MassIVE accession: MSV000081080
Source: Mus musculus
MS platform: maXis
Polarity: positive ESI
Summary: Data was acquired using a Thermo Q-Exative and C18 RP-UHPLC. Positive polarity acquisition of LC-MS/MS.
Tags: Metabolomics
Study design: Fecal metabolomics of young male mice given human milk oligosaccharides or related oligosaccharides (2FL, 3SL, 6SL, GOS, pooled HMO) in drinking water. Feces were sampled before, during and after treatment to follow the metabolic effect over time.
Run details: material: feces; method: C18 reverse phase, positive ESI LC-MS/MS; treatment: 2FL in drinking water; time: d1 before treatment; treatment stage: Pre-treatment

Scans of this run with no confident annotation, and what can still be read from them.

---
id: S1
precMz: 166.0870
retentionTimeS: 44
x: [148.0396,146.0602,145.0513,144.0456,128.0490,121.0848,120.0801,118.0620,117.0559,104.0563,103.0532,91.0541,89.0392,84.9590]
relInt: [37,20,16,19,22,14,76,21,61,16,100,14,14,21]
Neutral losses: C2H5NO2 to 91.0541. Ion C9H12NO2+, likely [M+H]+ of C9H11NO2; structure open.

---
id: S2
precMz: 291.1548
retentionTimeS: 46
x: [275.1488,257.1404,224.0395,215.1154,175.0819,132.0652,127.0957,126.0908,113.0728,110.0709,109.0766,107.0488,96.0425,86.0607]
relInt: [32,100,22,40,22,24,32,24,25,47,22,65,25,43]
Fragments with one fitting formula: 132.0652 C5H10NO3+, 109.0766 C6H9N2+, 86.0607 C4H8NO+. Formula: undetermined. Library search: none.

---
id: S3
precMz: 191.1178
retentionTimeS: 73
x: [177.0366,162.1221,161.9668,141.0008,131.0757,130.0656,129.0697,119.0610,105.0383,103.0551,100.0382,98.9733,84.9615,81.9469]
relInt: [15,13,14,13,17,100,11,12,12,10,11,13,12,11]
Ion C11H15N2O+, likely [M+H]+ of C11H14N2O; structure open. Much of the strong signal is not assigned to this ion.

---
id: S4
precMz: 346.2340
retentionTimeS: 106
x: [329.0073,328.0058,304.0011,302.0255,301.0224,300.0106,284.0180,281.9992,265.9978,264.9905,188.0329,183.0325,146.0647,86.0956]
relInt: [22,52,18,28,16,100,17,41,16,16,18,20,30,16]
Fragments with one fitting formula: 86.0956 C5H12N+. Formula: undetermined. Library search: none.

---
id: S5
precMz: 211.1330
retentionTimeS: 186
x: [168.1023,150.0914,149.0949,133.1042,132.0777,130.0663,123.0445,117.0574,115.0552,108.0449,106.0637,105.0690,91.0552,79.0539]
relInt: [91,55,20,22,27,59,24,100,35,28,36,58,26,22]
Ion formula probably C12H19O3+. Much of the strong signal is not assigned to this ion.

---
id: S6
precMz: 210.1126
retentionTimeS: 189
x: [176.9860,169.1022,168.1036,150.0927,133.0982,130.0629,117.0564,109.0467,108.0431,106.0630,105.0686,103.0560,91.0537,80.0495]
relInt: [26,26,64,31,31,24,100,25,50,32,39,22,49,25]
Neutral losses: C2H4O2 to 150.0927. Composition C11H16NO3+; not identified further. Much of the strong signal is not assigned to this ion.

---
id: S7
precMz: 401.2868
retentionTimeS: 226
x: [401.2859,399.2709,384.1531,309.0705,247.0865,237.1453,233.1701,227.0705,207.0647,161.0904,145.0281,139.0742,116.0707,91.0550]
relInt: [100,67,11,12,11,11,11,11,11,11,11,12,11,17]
Fragments with one fitting formula: 116.0707 C5H10NO2+, 91.0550 C7H7+. Formula: undetermined. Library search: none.

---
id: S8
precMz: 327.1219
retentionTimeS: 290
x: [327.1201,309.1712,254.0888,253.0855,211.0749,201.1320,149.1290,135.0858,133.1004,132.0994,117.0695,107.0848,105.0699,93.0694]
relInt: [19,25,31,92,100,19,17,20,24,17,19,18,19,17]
Fragments with one fitting formula: 105.0699 C8H9+. Formula: undetermined. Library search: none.

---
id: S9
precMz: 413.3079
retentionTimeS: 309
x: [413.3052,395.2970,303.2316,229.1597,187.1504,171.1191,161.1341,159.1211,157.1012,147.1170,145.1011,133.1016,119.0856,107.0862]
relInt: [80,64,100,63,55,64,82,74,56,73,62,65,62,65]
Neutral losses: H2O to 395.2970. Composition C27H41O3+; not identified further. Class: Steroids and steroid derivatives. A better scan would help confirm this.
Chance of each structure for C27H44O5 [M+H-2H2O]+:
- 7beta,12alpha-Dihydroxy-3-oxo-5beta-cholestan-26-oic acid, CC(CCCC(C)C1CCC2C3C(O)CC4CC(=O)CCC4(C)C3CC(O)C12C)C(=O)O 12%
- none of these 88%

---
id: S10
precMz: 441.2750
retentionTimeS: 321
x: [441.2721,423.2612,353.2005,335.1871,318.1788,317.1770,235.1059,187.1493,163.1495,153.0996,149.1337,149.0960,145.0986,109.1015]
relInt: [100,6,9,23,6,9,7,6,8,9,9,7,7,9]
Fragments with one fitting formula: 163.1495 C12H19+, 149.1337 C11H17+, 109.1015 C8H13+. Formula: undetermined. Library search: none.

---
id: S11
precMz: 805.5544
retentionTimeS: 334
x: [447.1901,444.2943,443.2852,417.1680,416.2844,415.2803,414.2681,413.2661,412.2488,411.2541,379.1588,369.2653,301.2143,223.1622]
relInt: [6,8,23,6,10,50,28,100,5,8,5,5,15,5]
Ion formula probably C48H76NaO8+. What was isolated is the M+2 isotope of that ion.

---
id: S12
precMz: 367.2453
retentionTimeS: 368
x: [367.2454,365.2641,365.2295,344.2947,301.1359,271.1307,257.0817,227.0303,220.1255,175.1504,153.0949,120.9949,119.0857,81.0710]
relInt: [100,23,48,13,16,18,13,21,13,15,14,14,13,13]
Fragments with one fitting formula: 119.0857 C9H11+, 81.0710 C6H9+. Formula: undetermined. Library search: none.

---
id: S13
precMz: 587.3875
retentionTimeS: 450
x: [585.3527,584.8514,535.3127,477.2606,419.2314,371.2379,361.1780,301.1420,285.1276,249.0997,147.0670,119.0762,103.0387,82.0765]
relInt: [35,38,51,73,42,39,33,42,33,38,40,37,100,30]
Fragments with one fitting formula: 103.0387 C4H7O3+. Formula: undetermined. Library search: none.

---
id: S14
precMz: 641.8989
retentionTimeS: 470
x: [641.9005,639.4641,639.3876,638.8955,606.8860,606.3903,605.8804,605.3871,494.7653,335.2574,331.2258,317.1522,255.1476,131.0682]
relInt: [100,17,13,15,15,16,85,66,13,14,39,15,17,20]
Neutral losses: 2 H2O to 605.8804. Formula: undetermined. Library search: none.

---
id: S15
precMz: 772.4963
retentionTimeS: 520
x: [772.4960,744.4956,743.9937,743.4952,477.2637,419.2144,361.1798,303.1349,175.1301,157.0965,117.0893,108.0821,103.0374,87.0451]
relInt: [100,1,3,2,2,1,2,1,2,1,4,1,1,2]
Fragments with one fitting formula: 108.0821 C7H10N+, 87.0451 C4H7O2+. Formula: undetermined. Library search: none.

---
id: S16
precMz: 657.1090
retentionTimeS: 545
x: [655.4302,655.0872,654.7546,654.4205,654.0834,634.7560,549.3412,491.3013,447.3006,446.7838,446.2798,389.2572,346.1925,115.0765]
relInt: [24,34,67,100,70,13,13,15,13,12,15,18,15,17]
Fragments with one fitting formula: 115.0765 C6H11O2+. Formula: undetermined. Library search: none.

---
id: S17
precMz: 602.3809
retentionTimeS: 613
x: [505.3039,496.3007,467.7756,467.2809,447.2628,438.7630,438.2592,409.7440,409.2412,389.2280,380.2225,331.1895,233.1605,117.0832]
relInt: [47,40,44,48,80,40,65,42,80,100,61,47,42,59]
Ranked ion formulas (unconfirmed): C29H58NNaO8P+, score 0.16. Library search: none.
